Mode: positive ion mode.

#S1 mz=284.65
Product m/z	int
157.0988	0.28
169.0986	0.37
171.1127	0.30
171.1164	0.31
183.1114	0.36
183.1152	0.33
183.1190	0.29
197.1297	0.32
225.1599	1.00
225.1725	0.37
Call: Likely inorganic or metal-containing ion. A better scan would help confirm this. Eluted at 1893 s.

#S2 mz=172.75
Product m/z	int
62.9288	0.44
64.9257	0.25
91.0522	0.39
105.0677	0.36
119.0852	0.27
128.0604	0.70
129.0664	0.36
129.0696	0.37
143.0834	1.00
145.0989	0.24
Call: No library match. No formula scored well. Eluted at 1893 s.

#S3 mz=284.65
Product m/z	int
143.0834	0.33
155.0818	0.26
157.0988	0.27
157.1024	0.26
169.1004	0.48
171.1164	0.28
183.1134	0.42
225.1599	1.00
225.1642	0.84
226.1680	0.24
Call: Likely inorganic or metal-containing ion. A better scan would help confirm this. Eluted at 1892 s.

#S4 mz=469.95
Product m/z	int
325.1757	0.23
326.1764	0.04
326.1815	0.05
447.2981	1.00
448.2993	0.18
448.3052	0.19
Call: Likely inorganic or metal-containing ion. A better scan would help confirm this. Eluted at 1890 s.

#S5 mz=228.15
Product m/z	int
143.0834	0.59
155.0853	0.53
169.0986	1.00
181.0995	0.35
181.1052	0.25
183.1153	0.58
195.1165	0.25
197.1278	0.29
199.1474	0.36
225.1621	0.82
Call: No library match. No formula scored well. Small ions: 155.0853 C12H11+. Eluted at 1891 s.

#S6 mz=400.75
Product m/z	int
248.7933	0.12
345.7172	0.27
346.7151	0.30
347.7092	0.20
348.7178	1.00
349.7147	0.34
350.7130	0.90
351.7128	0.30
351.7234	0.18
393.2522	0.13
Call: Likely inorganic or metal-containing ion. Eluted at 1894 s.

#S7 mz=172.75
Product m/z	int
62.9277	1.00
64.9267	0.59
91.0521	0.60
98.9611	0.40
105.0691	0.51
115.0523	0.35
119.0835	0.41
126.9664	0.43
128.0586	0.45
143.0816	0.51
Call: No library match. No formula scored well. Eluted at 1895 s.

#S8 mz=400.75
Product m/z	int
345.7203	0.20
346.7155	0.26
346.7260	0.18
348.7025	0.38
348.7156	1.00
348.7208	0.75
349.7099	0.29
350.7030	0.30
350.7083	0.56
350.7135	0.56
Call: Likely inorganic or metal-containing ion. A better scan would help confirm this. Eluted at 1892 s.

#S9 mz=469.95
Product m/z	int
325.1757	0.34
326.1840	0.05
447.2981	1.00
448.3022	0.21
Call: Likely inorganic or metal-containing ion. A better scan would help confirm this. Eluted at 1891 s.

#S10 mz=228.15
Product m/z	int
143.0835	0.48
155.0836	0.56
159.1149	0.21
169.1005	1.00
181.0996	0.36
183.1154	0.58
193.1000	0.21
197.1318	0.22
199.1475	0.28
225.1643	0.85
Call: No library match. No formula scored well. Eluted at 1889 s.

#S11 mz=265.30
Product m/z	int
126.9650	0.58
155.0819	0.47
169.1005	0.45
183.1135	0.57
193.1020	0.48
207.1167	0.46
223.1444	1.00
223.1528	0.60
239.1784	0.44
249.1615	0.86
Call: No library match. No formula scored well. Eluted at 1889 s.

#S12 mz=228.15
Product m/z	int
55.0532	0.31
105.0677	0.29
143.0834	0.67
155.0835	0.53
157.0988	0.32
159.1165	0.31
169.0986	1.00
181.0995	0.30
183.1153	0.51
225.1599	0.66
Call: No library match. No formula scored well. Small ions: 159.1165 C12H15+. Eluted at 1892 s.

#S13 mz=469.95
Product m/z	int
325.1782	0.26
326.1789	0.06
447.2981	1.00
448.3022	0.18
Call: Likely inorganic or metal-containing ion. A better scan would help confirm this. Eluted at 1892 s.

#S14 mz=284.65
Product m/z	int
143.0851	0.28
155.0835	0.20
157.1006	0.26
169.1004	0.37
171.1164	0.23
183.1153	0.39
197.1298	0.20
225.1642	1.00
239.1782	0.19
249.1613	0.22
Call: Likely inorganic or metal-containing ion. A better scan would help confirm this. Eluted at 1891 s.

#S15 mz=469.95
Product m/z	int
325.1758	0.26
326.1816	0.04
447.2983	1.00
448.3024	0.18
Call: Likely inorganic or metal-containing ion. A better scan would help confirm this. Eluted at 1890 s.

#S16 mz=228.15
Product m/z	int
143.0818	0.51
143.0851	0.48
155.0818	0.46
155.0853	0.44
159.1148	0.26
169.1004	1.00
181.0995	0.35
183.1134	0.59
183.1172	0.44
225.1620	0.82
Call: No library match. No formula scored well. Small ions: 155.0853 C12H11+. Eluted at 1891 s.

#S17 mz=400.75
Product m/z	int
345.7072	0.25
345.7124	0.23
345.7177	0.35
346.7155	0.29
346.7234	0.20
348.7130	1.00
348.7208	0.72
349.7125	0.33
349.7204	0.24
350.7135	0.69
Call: Likely inorganic or metal-containing ion. A better scan would help confirm this. Eluted at 1892 s.

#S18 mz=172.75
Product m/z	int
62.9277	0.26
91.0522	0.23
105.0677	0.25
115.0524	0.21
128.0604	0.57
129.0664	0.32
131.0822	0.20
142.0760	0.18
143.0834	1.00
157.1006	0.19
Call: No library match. No formula scored well. Eluted at 1892 s.

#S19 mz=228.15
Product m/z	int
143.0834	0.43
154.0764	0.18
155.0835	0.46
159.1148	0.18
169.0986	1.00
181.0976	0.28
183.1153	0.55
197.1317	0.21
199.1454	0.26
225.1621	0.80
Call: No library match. No formula scored well. Eluted at 1890 s.

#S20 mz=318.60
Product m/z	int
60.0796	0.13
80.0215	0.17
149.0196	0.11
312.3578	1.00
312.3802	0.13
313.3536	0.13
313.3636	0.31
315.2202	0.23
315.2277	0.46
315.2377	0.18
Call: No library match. No formula scored well. Eluted at 1893 s.

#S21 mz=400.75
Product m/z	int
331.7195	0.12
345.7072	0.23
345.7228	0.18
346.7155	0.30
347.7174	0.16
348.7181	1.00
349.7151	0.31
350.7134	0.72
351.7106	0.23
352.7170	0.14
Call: Likely inorganic or metal-containing ion. Eluted at 1894 s.

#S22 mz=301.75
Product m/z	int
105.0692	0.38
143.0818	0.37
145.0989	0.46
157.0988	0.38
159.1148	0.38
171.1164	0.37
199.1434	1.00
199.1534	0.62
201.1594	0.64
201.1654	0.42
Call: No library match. No formula scored well. Eluted at 1891 s.

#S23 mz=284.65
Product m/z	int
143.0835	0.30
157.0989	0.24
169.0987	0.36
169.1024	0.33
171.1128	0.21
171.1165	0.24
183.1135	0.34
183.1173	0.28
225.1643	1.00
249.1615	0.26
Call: Likely inorganic or metal-containing ion. A better scan would help confirm this. Eluted at 1889 s.

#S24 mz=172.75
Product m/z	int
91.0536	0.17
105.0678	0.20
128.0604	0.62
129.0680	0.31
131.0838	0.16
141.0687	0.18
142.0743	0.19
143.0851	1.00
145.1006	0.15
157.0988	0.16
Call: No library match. No formula scored well. Eluted at 1891 s.

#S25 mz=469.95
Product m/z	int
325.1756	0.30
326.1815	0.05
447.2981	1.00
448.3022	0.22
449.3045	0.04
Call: Likely inorganic or metal-containing ion. A better scan would help confirm this. Eluted at 1892 s.

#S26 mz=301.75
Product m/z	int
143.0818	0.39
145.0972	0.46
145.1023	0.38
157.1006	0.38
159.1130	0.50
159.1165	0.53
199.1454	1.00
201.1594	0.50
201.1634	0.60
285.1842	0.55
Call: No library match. No formula scored well. Eluted at 1890 s.

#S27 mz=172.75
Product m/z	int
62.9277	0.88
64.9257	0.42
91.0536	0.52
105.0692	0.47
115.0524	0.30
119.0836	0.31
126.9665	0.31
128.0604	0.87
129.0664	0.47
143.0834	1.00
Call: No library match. No formula scored well. Eluted at 1893 s.

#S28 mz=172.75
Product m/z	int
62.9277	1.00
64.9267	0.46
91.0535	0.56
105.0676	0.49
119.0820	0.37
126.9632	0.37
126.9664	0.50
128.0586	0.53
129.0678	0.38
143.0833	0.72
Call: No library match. No formula scored well. Eluted at 1894 s.

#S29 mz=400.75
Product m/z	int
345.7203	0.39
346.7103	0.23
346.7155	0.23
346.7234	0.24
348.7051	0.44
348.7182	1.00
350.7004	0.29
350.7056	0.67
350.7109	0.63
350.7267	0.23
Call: Likely inorganic or metal-containing ion. Eluted at 1891 s.

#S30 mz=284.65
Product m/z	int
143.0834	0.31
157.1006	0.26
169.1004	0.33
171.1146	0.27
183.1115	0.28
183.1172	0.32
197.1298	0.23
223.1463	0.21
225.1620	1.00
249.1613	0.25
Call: Likely inorganic or metal-containing ion. A better scan would help confirm this. Eluted at 1892 s.

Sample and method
Study organism: Water
Study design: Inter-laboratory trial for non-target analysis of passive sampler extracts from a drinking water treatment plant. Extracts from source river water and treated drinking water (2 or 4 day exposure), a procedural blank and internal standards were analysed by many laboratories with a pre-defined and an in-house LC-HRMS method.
Method: in-house method, reversed-phase LC-HRMS
Material: drinking water passive sampler extract
